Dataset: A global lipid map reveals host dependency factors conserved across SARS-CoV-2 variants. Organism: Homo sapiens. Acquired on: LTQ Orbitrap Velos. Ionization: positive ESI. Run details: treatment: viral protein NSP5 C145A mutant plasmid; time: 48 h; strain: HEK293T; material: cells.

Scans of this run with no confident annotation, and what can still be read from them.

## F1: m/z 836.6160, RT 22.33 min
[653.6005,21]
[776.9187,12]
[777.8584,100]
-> Ion formula probably C46H88NNaO8P+. A better scan would help confirm this. Some main peaks are unassigned, so the spectrum may be mixed.

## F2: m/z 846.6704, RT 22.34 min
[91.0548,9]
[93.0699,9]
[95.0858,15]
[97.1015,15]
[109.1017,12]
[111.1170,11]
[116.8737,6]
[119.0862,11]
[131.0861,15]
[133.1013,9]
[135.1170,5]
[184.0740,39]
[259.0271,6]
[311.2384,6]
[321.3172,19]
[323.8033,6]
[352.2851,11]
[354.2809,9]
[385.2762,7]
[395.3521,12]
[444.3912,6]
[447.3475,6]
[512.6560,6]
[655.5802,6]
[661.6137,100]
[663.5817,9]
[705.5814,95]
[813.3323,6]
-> Fragments with one fitting formula: 135.1170 C10H15+, 133.1013 C10H13+, 131.0861 C10H11+, 119.0862 C9H11+, 111.1170 C8H15+, 109.1017 C8H13+, 97.1015 C7H13+, 95.0858 C7H11+, 93.0699 C7H9+, 91.0548 C7H7+. No confident formula. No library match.

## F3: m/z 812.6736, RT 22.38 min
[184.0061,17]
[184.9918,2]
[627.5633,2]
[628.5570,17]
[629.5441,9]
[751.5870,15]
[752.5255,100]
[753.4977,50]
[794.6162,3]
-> Ion formula probably C47H92N2O6P+. What was isolated is the M+1 isotope of that ion.

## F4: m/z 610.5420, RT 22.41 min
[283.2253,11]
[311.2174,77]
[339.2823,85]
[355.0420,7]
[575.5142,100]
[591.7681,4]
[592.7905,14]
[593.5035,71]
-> Ion formula probably C37H72NO5+. Some main peaks are unassigned, so the spectrum may be mixed.

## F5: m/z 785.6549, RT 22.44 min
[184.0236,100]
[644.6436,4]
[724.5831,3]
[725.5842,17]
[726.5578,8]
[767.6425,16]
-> Ion formula probably C45H90N2O6P+.

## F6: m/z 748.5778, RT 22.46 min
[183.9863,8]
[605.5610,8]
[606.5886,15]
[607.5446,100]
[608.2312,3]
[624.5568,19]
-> Tentatively the lipid PE 36:1 (C41H80NO8P, [M+H]+). What was isolated is the M+2 isotope of that ion. (p = 0.62)

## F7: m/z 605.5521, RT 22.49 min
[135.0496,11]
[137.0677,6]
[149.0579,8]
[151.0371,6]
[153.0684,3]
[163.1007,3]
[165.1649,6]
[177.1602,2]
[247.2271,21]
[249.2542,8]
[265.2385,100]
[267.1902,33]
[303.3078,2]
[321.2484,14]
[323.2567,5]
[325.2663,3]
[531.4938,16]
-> Ion formula probably C39H73O4+. A better scan would help confirm this. Some main peaks are unassigned, so the spectrum may be mixed.

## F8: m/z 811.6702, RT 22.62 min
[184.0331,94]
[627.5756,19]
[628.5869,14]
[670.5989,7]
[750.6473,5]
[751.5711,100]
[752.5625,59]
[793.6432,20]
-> Ion formula probably C47H92N2O6P+. A better scan would help confirm this. Some main peaks are unassigned, so the spectrum may be mixed.

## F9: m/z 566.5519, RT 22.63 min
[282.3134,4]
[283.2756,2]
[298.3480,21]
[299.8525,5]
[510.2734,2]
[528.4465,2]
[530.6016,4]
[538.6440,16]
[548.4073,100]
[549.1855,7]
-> Ion formula probably C36H72NO3+. Some main peaks are unassigned, so the spectrum may be mixed.

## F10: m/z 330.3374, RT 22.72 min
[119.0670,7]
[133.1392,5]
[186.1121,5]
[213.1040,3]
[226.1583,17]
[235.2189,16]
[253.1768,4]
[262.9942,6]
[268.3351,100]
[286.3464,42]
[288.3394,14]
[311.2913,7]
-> Ion formula probably C20H44NO2+.

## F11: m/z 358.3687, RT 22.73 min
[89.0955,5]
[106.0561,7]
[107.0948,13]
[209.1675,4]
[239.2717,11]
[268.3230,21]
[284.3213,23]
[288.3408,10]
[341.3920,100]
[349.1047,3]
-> Composition C22H48NO2+; not identified further.

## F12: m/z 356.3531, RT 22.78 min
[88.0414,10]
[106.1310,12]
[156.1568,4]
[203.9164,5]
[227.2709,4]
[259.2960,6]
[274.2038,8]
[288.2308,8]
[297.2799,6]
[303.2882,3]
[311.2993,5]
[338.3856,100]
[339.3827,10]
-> Ion formula probably C22H46NO2+. Some main peaks are unassigned, so the spectrum may be mixed.

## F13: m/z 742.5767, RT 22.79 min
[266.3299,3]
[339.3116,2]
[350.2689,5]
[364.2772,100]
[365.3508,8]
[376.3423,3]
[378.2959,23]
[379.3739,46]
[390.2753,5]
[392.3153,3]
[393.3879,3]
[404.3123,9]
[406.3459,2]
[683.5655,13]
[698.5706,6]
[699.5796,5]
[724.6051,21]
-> Likely the lipid PE 37:1 (C42H82NO8P, [M+H-H2O]+). A better scan would help confirm this. (p = 0.72).
Fragment ions: 350.2689: C21H36NO3+

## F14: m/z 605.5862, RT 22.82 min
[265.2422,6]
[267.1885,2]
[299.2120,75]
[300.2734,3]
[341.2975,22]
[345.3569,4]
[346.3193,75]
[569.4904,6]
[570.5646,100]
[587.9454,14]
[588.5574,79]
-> Likely inorganic or metal-containing ion. A better scan would help confirm this. (p = 0.78)

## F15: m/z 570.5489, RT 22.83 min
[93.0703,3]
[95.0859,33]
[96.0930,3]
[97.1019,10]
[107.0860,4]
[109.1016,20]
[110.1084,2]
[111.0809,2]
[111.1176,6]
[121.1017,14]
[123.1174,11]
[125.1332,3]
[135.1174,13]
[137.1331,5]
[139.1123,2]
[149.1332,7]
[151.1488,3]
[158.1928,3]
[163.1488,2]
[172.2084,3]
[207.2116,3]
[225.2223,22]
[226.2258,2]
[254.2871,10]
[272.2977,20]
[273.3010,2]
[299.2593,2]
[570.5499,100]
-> Fragments with one fitting formula: 163.1488 C12H19+, 151.1488 C11H19+, 149.1332 C11H17+, 139.1123 C9H15O+, 137.1331 C10H17+, 135.1174 C10H15+, 125.1332 C9H17+, 123.1174 C9H15+, 121.1017 C9H13+, 111.1176 C8H15+, 111.0809 C7H11O+, 109.1016 C8H13+, 107.0860 C8H11+, 97.1019 C7H13+, 95.0859 C7H11+, 93.0703 C7H9+. Tentative formulas, best first: C35H72NO4+ (score 0.40, explains 81%). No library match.

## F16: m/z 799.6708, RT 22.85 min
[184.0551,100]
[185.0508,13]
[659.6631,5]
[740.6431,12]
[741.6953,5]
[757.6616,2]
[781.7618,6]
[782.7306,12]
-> Ion formula probably C46H92N2O6P+. A better scan would help confirm this. Some main peaks are unassigned, so the spectrum may be mixed.

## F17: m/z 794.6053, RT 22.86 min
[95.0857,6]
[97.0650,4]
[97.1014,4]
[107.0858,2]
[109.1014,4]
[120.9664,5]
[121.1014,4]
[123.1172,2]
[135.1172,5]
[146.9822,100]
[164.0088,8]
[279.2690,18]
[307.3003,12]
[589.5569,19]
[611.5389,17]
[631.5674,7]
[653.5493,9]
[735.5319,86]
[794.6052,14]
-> Tentatively the lipid PC O-36:2 (C44H86NO7P, [M+Na]+). (p = 0.64).
Fragment ions: 95.0857: C7H11+; 109.1014: C8H13+; 121.1014: C9H13+; 135.1172: C10H15+; 146.9822: C2H5NaO4P+; 164.0088: C2H8NNaO4P+; 279.2690: C19H35O+; 307.3003: C21H39O+; 735.5319: C41H77NaO7P+ loss of C3H9N; 794.6052: C44H86NNaO7P+ precursor

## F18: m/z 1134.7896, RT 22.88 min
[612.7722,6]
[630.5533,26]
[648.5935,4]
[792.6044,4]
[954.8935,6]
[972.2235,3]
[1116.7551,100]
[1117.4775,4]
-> Ion formula probably C60H112NO18+. A better scan would help confirm this. (p = 0.75).
Fragment ions: 648.5935: C41H78NO4+; 1116.7551: C60H108O18+•

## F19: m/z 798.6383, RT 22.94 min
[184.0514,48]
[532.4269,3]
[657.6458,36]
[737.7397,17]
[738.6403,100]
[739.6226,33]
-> Ion formula probably C46H89NO7P+. A better scan would help confirm this.
